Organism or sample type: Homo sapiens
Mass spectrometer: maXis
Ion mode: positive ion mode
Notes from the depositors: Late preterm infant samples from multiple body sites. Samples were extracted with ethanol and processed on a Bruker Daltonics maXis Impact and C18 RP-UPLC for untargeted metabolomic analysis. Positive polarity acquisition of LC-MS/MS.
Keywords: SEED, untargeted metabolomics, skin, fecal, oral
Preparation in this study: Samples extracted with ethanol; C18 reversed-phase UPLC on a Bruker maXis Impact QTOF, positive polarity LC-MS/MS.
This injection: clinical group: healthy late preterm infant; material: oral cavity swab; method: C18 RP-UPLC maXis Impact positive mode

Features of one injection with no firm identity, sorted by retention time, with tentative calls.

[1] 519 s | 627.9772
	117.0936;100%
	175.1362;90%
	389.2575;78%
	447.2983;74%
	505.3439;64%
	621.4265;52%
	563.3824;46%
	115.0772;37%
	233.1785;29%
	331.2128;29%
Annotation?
Fragments with one fitting formula: 115.0772 C6H11O2+.

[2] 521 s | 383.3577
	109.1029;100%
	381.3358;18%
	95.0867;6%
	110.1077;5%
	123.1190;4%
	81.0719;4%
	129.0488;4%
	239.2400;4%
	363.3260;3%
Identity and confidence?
Likely formula C24H46O3 ([M+H]+, ion C24H47O3+).
Fragment ions: m/z 109.1029 C8H13+; m/z 95.0867 C7H11+; m/z 81.0719 C6H9+

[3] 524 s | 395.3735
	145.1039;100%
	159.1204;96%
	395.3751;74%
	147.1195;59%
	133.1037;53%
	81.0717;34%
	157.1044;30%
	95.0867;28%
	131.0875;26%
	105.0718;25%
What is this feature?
Fragments with one fitting formula: 95.0867 C7H11+, 81.0717 C6H9+.

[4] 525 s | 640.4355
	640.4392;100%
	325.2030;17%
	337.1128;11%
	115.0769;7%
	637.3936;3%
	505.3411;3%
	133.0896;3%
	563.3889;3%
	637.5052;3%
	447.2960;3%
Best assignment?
No confident match or formula.

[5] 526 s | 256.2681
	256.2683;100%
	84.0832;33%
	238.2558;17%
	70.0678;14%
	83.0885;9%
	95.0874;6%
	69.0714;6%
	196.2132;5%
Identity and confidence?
Precursor loses H2O to 238.2558.

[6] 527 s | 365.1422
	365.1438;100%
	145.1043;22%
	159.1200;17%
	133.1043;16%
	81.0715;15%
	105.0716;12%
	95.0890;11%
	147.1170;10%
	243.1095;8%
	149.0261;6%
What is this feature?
Fragments with one fitting formula: 81.0715 C6H9+. Ranked ion formulas (unconfirmed): C19H25O5S+ 0.35; C20H21N4OS+ 0.17.

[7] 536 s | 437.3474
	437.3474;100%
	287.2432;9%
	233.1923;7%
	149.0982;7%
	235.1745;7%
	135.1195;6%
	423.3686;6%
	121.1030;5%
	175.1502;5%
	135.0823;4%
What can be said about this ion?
Composition C30H45O2+; not identified further. This scan alone may not settle the call.

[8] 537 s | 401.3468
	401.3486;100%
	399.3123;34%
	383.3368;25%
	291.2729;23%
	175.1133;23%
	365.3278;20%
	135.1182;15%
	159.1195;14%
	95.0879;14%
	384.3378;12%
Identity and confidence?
Precursor loses H2O to 383.3368, 2 H2O to 365.3278. Fragments with one fitting formula: 135.1182 C10H15+.

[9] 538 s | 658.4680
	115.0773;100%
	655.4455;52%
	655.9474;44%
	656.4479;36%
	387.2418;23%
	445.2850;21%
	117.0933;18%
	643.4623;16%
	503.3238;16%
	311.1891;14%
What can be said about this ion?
Fragments with one fitting formula: 115.0773 C6H11O2+.

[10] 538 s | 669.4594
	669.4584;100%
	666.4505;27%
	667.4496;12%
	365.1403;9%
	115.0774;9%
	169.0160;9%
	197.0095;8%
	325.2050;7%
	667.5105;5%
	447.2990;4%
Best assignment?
Fragments with one fitting formula: 115.0774 C6H11O2+.

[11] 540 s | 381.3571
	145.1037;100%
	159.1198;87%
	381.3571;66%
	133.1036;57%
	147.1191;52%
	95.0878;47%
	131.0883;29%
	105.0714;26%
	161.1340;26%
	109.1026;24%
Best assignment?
Fragments with one fitting formula: 109.1026 C8H13+.

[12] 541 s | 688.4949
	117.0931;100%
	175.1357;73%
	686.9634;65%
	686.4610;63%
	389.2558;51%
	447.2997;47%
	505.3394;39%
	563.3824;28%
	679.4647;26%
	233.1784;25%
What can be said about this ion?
Tentative composition C37H70NO10+. This ion alone may not settle the call.
Fragment ions: m/z 563.3824 C29H55O10+; m/z 505.3394 C26H49O9+; m/z 447.2997 C23H43O8+; m/z 389.2558 C20H37O7+; m/z 117.0931 C6H13O2+

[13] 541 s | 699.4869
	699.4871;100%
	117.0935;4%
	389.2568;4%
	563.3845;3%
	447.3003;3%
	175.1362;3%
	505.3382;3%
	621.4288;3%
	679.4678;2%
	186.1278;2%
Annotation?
Unassigned.

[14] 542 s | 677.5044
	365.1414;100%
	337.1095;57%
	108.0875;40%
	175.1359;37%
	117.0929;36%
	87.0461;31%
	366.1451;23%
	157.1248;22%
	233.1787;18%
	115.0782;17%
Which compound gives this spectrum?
Tentative composition C37H70N2NaO7+. This scan alone may not settle the call.

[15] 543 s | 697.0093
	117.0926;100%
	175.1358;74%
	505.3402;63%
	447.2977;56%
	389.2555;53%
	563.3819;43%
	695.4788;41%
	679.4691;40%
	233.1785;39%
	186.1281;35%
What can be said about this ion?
Not annotated.
